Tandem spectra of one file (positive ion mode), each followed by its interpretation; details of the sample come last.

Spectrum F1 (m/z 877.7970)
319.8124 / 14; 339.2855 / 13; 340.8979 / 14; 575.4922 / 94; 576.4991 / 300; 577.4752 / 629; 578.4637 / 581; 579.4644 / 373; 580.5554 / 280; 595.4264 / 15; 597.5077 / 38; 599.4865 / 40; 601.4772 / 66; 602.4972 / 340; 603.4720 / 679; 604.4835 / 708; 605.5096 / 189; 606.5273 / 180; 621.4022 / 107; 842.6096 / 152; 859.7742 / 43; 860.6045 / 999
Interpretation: Tentative composition C54H105N2O6+. This ion alone may not settle the call. Some main peaks are unassigned, so the spectrum may be mixed. Elutes at 23.1 min.

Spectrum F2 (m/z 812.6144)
184.0014 / 999; 185.0484 / 43; 207.9933 / 293; 311.3354 / 48; 385.3127 / 17; 523.4526 / 31; 524.5373 / 32; 527.8588 / 25; 528.5440 / 61; 605.5886 / 234 (C40H77O3+); 627.4888 / 54; 629.4090 / 17; 630.5778 / 66; 631.6171 / 428; 632.4916 / 187; 633.7405 / 37; 649.6259 / 89; 650.3995 / 80; 668.6333 / 26; 714.7325 / 79; 725.4446 / 305; 776.6741 / 21
Interpretation: Tentatively the lipid PC 38:3 (C46H86NO8P, [M+H]+). A better scan would help confirm this. (p = 0.67). Elutes at 17.3 min.

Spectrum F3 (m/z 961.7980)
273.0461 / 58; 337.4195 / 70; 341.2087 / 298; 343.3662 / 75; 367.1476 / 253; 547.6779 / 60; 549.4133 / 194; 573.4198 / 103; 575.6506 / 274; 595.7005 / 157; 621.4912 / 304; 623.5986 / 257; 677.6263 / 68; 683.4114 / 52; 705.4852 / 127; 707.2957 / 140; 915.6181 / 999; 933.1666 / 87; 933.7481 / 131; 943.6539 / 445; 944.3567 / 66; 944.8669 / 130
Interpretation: Tentative composition C61H105N2O6+. This ion alone may not settle the call. Some main peaks are unassigned, so the spectrum may be mixed. Elutes at 21.3 min.

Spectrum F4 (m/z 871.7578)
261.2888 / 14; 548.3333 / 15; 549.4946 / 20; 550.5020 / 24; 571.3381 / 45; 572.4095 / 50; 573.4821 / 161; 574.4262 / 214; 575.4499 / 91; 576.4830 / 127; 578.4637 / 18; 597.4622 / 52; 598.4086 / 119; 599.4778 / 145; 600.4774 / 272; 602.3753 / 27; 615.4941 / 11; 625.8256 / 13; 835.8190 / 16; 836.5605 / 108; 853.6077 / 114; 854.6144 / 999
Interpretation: Tentative composition C55H100NO6+. What was isolated is the M+1 isotope of that ion. Elutes at 21.2 min.

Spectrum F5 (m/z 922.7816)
311.1795 / 118 (C24H23+); 312.2559 / 73 (C18H34NO3+); 573.4268 / 89; 574.4600 / 141; 575.4714 / 667 (C36H63O5+); 576.4490 / 999; 577.4560 / 264 (C39H61O3+); 599.4604 / 114; 600.4757 / 157; 601.5068 / 134; 602.4493 / 97; 622.3421 / 99; 623.4758 / 103; 624.4324 / 160; 625.4725 / 94; 647.4538 / 67; 648.4844 / 198; 649.5294 / 99; 650.4854 / 80; 886.5162 / 72; 904.5589 / 789; 905.5444 / 632
Interpretation: Tentative composition C59H104NO6+. Elutes at 21.2 min.

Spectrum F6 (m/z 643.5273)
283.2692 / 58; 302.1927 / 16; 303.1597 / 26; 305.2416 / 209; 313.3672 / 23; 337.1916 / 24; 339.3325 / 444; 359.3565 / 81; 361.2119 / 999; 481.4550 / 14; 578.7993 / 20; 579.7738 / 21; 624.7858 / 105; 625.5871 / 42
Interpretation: Tentative composition C41H71O5+. This ion alone may not settle the call. Some main peaks are unassigned, so the spectrum may be mixed. Elutes at 16.3 min.

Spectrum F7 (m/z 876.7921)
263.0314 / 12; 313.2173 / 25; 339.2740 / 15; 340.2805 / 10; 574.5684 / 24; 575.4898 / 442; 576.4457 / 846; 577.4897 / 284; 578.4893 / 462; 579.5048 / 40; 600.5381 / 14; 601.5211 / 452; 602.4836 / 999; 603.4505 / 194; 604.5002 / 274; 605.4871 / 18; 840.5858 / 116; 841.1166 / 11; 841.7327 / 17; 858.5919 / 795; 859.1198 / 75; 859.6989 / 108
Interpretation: Tentative composition C55H104NO6+. What was isolated is the M+2 isotope of that ion. Elutes at 22.8 min.

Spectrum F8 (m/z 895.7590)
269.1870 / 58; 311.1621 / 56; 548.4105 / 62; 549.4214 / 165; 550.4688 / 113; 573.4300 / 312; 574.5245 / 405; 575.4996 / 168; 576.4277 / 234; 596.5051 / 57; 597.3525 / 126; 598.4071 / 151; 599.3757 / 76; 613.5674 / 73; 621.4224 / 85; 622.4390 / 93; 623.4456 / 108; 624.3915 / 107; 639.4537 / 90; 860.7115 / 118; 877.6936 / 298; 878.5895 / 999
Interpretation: Tentative composition C57H100NO6+. What was isolated is the M+1 isotope of that ion. Elutes at 20.9 min.

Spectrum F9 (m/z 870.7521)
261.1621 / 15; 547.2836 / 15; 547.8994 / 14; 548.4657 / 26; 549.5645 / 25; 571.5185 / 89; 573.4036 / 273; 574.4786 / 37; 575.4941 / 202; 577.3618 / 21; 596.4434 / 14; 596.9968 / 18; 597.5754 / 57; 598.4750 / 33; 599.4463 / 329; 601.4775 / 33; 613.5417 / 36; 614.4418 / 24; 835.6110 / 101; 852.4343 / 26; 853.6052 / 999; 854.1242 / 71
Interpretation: Tentative composition C55H100NO6+. Some main peaks are unassigned, so the spectrum may be mixed. Elutes at 21.1 min.

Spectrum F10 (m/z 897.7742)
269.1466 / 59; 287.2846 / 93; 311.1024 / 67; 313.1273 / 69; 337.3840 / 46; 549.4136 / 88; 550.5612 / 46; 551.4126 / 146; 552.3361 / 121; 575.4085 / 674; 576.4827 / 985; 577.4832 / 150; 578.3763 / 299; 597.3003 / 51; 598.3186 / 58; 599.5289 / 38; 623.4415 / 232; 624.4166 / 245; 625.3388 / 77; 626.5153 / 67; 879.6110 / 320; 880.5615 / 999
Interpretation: Tentative composition C57H102NO6+. What was isolated is the M+1 isotope of that ion. Elutes at 22.4 min.

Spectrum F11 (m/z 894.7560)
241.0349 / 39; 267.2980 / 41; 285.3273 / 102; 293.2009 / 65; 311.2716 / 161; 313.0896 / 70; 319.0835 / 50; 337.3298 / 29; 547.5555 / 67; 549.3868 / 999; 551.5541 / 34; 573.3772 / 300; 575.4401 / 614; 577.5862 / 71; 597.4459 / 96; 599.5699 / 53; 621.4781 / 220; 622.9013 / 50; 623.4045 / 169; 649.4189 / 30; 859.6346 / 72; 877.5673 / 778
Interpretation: Tentative composition C57H100NO6+. Some main peaks are unassigned, so the spectrum may be mixed. Elutes at 21.7 min.

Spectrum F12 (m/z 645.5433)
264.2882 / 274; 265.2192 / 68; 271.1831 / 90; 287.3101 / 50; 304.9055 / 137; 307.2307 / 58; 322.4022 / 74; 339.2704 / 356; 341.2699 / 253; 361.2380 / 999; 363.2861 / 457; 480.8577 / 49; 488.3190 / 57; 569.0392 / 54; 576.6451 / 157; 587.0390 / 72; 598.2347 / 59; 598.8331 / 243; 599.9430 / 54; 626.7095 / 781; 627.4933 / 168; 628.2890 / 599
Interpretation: Tentative composition C39H74NaO5+. This ion alone may not settle the call. Some main peaks are unassigned, so the spectrum may be mixed. Elutes at 18.0 min.

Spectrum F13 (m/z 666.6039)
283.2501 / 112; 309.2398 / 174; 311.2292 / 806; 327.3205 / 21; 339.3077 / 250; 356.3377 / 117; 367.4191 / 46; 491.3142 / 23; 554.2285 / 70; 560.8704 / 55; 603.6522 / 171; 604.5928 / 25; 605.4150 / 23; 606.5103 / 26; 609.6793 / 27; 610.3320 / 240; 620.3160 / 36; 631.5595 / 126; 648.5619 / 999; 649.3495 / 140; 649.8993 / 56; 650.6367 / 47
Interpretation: Tentative composition C41H80NO5+. Some main peaks are unassigned, so the spectrum may be mixed. Elutes at 16.8 min.

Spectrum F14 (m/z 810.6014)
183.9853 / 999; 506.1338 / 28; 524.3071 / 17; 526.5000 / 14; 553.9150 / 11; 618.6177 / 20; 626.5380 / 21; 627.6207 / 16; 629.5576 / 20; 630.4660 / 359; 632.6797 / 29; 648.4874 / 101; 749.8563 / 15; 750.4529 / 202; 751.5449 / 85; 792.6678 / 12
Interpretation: Tentative composition C46H85NO8P+. A better scan would help confirm this. Some main peaks are unassigned, so the spectrum may be mixed. Elutes at 17.2 min.

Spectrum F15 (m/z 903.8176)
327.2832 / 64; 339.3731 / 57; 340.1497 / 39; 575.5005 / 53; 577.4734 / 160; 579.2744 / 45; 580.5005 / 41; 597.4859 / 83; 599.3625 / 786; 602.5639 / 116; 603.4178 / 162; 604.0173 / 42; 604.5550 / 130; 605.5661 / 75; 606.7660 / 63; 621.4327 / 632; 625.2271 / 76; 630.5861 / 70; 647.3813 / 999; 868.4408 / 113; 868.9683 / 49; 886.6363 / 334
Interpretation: Tentative composition C57H108NO6+. What was isolated is the M+1 isotope of that ion. Elutes at 23.3 min.

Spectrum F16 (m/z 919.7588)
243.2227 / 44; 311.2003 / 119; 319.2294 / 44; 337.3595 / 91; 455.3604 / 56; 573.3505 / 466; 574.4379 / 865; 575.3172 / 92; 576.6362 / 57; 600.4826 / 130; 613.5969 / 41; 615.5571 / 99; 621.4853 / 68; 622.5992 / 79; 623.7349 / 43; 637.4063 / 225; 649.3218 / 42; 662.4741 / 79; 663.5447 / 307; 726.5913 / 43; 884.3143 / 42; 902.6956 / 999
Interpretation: Tentative composition C59H100NO6+. What was isolated is the M+1 isotope of that ion. Elutes at 20.7 min.

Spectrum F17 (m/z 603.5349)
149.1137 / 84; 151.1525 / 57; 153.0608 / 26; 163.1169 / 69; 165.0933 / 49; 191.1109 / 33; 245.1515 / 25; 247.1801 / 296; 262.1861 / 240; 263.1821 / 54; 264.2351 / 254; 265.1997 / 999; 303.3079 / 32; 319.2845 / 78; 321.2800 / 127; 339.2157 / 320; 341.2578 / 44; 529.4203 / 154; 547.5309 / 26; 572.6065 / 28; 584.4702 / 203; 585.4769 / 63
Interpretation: Tentative composition C39H71O4+. Some main peaks are unassigned, so the spectrum may be mixed. Elutes at 17.0 min.

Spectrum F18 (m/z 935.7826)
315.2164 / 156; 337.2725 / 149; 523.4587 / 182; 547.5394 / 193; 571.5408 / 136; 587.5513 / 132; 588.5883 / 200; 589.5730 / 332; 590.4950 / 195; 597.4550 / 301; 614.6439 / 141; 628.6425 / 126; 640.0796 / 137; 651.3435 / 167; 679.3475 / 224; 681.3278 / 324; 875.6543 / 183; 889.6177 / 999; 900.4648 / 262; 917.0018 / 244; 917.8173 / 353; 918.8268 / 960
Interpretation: Tentative composition C59H103N2O6+. This ion alone may not settle the call. Some main peaks are unassigned, so the spectrum may be mixed. Elutes at 21.3 min.

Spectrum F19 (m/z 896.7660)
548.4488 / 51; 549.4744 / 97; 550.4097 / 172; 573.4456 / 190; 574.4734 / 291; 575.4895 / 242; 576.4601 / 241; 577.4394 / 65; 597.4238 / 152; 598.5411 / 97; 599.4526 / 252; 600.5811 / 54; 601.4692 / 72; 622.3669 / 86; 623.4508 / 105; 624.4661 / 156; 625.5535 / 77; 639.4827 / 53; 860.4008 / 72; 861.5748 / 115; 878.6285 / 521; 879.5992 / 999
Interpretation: Tentative composition C57H102NO6+. A better scan would help confirm this. Some main peaks are unassigned, so the spectrum may be mixed. Elutes at 21.1 min.

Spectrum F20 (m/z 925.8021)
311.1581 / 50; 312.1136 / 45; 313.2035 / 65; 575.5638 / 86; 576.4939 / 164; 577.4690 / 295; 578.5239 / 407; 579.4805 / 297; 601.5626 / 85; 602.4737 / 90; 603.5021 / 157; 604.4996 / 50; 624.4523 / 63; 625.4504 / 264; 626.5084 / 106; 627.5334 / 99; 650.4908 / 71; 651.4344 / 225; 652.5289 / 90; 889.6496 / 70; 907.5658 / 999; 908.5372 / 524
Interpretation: Tentative composition C59H106NO6+. What was isolated is the M+1 isotope of that ion. Elutes at 22.2 min.

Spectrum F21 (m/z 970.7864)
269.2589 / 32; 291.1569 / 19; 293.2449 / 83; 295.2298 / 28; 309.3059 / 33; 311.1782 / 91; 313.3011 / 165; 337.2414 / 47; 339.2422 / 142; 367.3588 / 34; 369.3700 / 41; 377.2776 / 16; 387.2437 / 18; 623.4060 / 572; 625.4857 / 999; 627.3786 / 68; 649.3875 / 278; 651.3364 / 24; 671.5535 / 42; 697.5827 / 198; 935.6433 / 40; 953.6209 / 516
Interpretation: Tentative composition C61H105NNaO6+. This ion alone may not settle the call. Some main peaks are unassigned, so the spectrum may be mixed. Elutes at 21.5 min.

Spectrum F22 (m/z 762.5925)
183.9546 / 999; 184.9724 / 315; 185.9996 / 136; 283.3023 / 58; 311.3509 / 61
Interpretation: Tentative composition C42H83NO8P+. What was isolated is the M+2 isotope of that ion. (p = 0.67). Elutes at 17.6 min.

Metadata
Organism or sample type: Mus musculus
Acquired on: LTQ-FT Thermo Scientific
Preparation in this study: Lipid droplets isolated from mouse liver, lipids extracted, diluted 1:50 for TG and 1:3 for phospholipids; reverse-phase C18 UHPLC (Hypersil GOLD) with positive ESI on LTQ-FT Ultra.
Material: hepatocyte lipid droplets
Genotype: wild type
Treatment: fed high-fat diet
Method: TG positive mode LC-MS, LTQ ion trap
Dataset: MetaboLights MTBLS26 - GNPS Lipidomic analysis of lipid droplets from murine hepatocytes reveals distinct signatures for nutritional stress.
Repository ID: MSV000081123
